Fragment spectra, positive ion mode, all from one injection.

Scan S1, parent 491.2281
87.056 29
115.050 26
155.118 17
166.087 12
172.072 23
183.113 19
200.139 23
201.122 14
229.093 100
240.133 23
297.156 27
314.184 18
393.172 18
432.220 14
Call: Ion C19H35N6O7S+, likely [M+H]+ of C19H34N6O7S; structure open. Likely class: Polypeptides. (p = 0.88). RT 140 s.
Fragment ions: 87.056 C3H7N2O+; 115.050 C4H7N2O2+; 155.118 C8H15N2O+; 166.087 C9H12NO2+; 172.072 C6H10N3O3+; 183.113 C9H15N2O2+; 200.139 C9H18N3O2+; 201.122 C9H17N2O3+; 229.093 C8H13N4O4+; 240.133 C9H16N6O2+•; 297.156 C13H21N4O4+; 393.172 C17H25N6O3S+

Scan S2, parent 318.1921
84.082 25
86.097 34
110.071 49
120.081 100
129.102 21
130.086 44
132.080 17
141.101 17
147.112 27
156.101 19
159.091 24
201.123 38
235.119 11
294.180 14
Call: Best ion formula, uncertain: C15H28NO6+. The call may need more than this one scan. RT 212 s.

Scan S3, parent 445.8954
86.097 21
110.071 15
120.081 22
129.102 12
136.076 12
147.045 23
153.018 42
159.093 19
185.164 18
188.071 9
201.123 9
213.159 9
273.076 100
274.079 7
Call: Small ions: 110.071 C5H8N3+, 86.097 C5H12N+. RT 213 s.

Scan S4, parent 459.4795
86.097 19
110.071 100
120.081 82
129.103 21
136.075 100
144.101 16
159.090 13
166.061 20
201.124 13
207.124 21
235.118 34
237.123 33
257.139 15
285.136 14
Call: Small ions: 110.071 C5H8N3+, 86.097 C5H12N+. RT 224 s.

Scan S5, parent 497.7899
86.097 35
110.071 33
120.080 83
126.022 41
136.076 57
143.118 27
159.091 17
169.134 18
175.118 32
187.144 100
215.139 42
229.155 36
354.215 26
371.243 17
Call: Small ions: 169.134 C9H17N2O+, 159.091 C10H11N2+, 143.118 C7H15N2O+, 110.071 C5H8N3+. RT 227 s.

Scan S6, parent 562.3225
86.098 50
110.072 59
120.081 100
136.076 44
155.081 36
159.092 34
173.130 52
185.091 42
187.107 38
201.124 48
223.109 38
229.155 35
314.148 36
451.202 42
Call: Ion C28H44N5O7+, likely [M+H]+ of C28H43N5O7; structure open. This scan alone may not settle the call. (p = 0.78). RT 228 s.
Fragment ions: 110.072 C5H8N3+; 155.081 C5H9N5O+•; 159.092 C10H11N2+; 185.091 C8H13N2O3+; 187.107 C8H15N2O3+; 201.124 C9H17N2O3+; 223.109 C11H15N2O3+; 229.155 C11H21N2O3+; 314.148 C14H22N2O6+•

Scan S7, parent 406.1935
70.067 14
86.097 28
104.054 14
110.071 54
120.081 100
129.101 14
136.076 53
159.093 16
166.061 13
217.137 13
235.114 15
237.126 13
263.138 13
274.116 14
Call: Small ions: 110.071 C5H8N3+, 86.097 C5H12N+. RT 228 s.

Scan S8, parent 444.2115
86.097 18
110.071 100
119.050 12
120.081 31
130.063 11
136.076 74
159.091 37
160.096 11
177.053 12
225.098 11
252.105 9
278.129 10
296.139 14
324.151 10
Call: Small ions: 110.071 C5H8N3+. RT 229 s.

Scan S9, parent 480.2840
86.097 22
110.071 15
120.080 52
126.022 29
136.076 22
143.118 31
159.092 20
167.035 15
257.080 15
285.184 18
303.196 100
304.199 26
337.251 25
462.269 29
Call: Small ions: 159.092 C10H11N2+, 143.118 C7H15N2O+, 110.071 C5H8N3+. RT 229 s.

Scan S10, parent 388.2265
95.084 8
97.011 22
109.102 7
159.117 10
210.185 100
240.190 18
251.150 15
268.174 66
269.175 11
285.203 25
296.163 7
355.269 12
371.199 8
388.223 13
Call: Candidate ion formulas, none certain: C18H34N3O4S+, score 0.77. The first would be C18H33N3O4S as [M+H]+. If C18H34N3O4S+: fragment formulas: 371.199 C18H31N2O4S+, 296.163 C11H26N3O4S+, 268.174 C15H26NOS+, 210.185 C13H24NO+, 159.117 C12H15+, 97.011 C5H5S+. RT 261 s.

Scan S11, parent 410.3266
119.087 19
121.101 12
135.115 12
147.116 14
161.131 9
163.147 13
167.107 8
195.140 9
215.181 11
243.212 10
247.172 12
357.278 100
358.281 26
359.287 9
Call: [M+NH4]+ of C24H40O4; probably ChenoDeoxyCholic acid, CC(CCC(=O)O)C1CCC2C3C(O)CC4CC(O)CCC4(C)C3CCC12C or a near isomer. Likely class: Steroids and steroid derivatives. Another ion of the same compound would help confirm this. (p = 0.88). RT 360 s.
Fragment ions: 121.101 C9H13+; 147.116 C11H15+; 167.107 C10H15O2+; 357.278 C24H37O2+

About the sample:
Species: Mus musculus
MS platform: impact
Study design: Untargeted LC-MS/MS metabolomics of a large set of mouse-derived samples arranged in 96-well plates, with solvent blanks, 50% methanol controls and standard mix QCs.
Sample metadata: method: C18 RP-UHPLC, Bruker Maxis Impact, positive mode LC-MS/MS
